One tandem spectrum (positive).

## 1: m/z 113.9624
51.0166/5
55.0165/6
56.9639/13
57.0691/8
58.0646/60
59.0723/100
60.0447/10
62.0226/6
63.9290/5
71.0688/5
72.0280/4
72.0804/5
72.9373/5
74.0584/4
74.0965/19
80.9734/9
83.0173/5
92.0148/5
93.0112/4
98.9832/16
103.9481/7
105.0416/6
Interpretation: Unknown. Observed at 33 s.

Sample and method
Organism or sample type: Streptomyces sp.
Sample: extract: XAD resin adsorption; strain: CBMAI 2043; material: culture broth
Project: Endophytic Streptomyces sp. CBMAI 2043
